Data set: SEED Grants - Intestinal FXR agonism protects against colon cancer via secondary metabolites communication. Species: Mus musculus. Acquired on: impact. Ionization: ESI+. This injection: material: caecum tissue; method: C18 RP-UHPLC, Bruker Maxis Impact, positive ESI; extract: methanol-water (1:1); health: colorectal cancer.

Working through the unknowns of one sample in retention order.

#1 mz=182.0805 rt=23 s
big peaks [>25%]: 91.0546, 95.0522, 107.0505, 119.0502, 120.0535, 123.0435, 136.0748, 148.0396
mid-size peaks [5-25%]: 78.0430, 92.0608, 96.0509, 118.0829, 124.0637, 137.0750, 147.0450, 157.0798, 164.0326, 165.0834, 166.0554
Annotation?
Losses from the precursor: CH2O2 to 136.0748. Likely Tyrosine, NC(Cc1ccc(O)cc1)C(=O)O (C9H11NO3, [M+H]+). Likely class: Carboxylic acids and derivatives. This scan alone may not settle the call. Estimated probability 0.83.
Possible structures for C9H11NO3 [M+H]+ (probability): 0.83 Tyrosine, NC(Cc1ccc(O)cc1)C(=O)O; 0.17 not listed

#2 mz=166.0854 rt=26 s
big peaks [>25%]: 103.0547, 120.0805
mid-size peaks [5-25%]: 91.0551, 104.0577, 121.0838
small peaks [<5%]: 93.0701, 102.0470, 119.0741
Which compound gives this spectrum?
Losses from the precursor: CH2O2 to 120.0805. Tentatively Phenylalanine, NC(Cc1ccccc1)C(=O)O (C9H11NO2, [M+H]+). Estimated probability 0.67.
Possible structures for C9H11NO2 [M+H]+ (probability): 0.67 Phenylalanine, NC(Cc1ccccc1)C(=O)O; 0.33 not listed

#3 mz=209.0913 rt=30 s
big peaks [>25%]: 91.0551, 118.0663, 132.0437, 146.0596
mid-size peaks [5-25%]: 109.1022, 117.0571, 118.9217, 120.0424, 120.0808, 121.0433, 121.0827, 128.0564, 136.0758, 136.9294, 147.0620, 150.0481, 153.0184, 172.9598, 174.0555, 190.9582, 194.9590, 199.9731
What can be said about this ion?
Tentatively Kynurenine, Nc1ccccc1C(=O)CC(N)C(=O)O (C10H12N2O3, [M+H]+). This spectrum alone may not be enough to confirm it. Estimated probability 0.53.
Possible structures for C10H12N2O3 [M+H]+ (probability): 0.53 Kynurenine, Nc1ccccc1C(=O)CC(N)C(=O)O; 0.47 not listed

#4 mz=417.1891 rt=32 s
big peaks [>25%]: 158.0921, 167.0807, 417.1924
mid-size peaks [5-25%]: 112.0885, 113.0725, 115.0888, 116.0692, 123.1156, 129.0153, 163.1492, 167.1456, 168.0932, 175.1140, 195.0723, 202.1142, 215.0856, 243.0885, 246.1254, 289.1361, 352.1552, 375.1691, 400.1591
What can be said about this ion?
By mass alone: 123.1156 C9H15+. No formula scored well. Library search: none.

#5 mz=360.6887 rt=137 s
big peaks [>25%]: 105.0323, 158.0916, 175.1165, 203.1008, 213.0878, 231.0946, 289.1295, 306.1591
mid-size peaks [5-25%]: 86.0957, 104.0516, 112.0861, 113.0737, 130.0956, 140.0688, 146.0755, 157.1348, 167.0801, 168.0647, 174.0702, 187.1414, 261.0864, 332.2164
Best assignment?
By mass alone: 158.0916 C6H12N3O2+, 112.0861 C5H10N3+, 86.0957 C5H12N+. No formula scored well. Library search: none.

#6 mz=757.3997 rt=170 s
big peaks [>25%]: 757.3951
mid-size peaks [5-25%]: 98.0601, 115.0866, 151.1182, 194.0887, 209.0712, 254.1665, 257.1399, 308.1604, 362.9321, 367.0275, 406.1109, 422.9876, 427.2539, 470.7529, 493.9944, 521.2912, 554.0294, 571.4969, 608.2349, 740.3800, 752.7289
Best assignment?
Tentative composition C35H53N10O9+. This scan alone may not settle the call.

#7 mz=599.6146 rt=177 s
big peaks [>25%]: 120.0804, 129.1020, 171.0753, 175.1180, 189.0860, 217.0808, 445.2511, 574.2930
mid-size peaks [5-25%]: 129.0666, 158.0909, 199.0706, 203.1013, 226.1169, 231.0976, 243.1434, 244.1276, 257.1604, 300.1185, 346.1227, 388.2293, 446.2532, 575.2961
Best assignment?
By mass alone: 171.0753 C7H11N2O3+, 129.1020 C6H13N2O+, 120.0804 C8H10N+. No formula scored well. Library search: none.

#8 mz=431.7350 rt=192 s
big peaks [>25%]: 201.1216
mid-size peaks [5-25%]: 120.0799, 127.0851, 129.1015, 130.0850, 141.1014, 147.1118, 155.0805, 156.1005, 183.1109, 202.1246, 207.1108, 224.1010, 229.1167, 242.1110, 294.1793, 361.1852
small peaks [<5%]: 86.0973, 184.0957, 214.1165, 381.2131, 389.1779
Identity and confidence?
By mass alone: 147.1118 C6H15N2O2+, 120.0799 C8H10N+. No formula scored well. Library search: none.

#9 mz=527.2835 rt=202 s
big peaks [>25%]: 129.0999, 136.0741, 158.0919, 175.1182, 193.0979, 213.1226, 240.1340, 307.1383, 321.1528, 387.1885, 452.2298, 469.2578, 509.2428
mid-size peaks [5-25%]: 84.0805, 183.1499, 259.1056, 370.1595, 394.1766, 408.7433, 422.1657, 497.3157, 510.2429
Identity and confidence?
Tentatively CCC(C)C(NC(=O)C1CCCN1C(=O)C(NC(=O)C(N)Cc1ccc(O)cc1)C(C)CC)C(=O)O or a related isomer (C26H40N4O6, [M+Na]+). Another ion of the same compound would help confirm this. Estimated probability 0.52.

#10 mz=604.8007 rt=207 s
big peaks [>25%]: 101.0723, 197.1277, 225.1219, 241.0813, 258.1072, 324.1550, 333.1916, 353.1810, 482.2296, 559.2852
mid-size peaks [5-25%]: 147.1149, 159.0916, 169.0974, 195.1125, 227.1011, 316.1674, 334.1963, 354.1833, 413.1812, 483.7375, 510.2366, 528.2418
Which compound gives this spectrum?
No formula scored well. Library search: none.

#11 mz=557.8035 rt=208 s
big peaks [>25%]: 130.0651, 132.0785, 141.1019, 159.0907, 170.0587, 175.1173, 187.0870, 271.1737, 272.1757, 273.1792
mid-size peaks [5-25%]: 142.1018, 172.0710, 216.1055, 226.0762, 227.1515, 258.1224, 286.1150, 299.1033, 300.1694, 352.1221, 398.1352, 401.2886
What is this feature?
By mass alone: 159.0907 C10H11N2+, 130.0651 C9H8N+. No formula scored well. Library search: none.

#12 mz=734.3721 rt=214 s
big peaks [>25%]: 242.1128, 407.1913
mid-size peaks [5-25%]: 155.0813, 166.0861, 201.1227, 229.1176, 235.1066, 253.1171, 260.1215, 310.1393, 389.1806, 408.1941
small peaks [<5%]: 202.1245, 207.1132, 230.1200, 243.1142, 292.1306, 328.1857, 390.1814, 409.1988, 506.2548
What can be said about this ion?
Tentative composition C34H52N7O11+. Estimated probability 0.59.

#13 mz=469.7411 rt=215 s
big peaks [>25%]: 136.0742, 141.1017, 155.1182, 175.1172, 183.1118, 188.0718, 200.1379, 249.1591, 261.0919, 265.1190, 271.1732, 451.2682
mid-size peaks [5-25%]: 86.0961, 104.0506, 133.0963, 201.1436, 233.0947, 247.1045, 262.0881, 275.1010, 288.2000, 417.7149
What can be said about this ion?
By mass alone: 155.1182 C8H15N2O+, 133.0963 C5H13N2O2+, 86.0961 C5H12N+. No formula scored well. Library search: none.

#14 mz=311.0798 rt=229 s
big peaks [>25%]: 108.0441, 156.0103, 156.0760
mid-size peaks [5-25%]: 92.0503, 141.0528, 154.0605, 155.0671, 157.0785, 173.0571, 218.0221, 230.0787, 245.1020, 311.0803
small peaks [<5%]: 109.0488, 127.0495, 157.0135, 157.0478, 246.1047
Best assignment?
Likely Sulfadimethoxine, COc1cc(NS(=O)(=O)c2ccc(N)cc2)nc(OC)n1 (C12H14N4O4S, [M+H]+). Likely class: Benzene and substituted derivatives. Estimated probability 0.78.
Possible structures for C12H14N4O4S [M+H]+ (probability): 0.78 Sulfadimethoxine, COc1cc(NS(=O)(=O)c2ccc(N)cc2)nc(OC)n1; 0.09 sulphamoprine, COc1cc(OC)nc(NS(=O)(=O)c2ccc(N)cc2)n1; 0.05 Sulfadoxine, COc1ncnc(NS(=O)(=O)c2ccc(N)cc2)c1OC; 0.08 not listed

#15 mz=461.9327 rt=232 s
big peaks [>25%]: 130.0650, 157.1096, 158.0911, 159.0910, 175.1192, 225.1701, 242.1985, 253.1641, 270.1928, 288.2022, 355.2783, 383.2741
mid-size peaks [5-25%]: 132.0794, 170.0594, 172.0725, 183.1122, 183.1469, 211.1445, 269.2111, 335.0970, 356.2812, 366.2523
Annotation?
By mass alone: 159.0910 C10H11N2+, 158.0911 C6H12N3O2+, 130.0650 C9H8N+. No formula scored well. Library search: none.

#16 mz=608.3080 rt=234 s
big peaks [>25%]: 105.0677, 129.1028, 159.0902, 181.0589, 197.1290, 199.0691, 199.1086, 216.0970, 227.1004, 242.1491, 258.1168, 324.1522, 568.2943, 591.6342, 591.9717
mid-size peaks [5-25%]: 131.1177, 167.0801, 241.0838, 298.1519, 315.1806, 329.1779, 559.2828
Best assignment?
By mass alone: 131.1177 C6H15N2O+, 129.1028 C6H13N2O+. No formula scored well. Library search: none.

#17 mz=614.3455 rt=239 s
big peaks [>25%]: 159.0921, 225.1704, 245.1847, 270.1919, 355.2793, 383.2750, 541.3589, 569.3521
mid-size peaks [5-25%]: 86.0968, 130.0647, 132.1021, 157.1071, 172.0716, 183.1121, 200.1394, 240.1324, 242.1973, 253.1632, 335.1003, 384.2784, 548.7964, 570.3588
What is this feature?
By mass alone: 157.1071 C6H13N4O+, 132.1021 C6H14NO2+, 130.0647 C9H8N+, 86.0968 C5H12N+. No formula scored well. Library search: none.

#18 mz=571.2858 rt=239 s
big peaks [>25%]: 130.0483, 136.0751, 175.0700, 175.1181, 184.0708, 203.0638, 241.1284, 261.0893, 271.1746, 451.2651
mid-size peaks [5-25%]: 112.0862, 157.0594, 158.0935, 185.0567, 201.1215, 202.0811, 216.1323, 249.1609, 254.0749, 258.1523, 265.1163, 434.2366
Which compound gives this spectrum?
By mass alone: 112.0862 C5H10N3+. No formula scored well. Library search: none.

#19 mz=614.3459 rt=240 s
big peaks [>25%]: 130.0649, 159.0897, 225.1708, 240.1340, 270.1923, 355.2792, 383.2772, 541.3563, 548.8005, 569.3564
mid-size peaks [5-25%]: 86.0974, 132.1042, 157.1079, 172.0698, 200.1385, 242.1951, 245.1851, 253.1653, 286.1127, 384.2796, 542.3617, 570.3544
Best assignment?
Losses from the precursor: CO2 to 570.3544. By mass alone: 130.0649 C9H8N+. No formula scored well. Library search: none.

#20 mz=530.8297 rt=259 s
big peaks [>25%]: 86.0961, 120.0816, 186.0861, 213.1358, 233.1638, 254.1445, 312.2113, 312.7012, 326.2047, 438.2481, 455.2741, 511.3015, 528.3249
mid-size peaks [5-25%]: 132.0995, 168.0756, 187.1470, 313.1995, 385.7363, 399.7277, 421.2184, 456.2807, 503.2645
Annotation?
By mass alone: 168.0756 C7H10N3O2+, 86.0961 C5H12N+. No formula scored well. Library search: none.

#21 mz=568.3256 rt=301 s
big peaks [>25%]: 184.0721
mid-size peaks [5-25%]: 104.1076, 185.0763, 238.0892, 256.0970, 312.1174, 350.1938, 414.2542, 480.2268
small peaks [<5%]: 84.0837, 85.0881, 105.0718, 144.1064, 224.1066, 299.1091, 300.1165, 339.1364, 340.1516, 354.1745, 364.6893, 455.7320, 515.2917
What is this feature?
Ion C26H51NO10P+, likely [M+H]+ of C26H50NO10P; structure open. Estimated probability 0.76.
Possible structures for C26H50NO10P [M+H]+ (probability): 0.04 CCCCCC(C=CC=CCCCCCCCC(=O)OC(COO)COP(=O)([O-])OCC[N+](C)(C)C)OO (in silico); 0.04 CCCCCC=CC=CC(CCCCCCCC(=O)OC(COO)COP(=O)([O-])OCC[N+](C)(C)C)OO (in silico); 0.03 CCCCCC(C=CC=CCCCCCCCC(=O)OCC(COP(=O)([O-])OCC[N+](C)(C)C)OO)OO (in silico); 0.89 not listed

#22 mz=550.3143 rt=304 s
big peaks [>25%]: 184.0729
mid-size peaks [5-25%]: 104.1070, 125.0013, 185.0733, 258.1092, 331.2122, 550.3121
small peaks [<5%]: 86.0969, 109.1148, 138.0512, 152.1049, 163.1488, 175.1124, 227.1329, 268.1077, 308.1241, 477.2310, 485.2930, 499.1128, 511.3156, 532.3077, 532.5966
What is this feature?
Fragments: 331.2122 C17H31O6+, 184.0729 C5H15NO4P+, 104.1070 C5H14NO+. Tentative composition C26H49NO9P+. Likely class: Glycerophospholipids. Estimated probability 0.76.
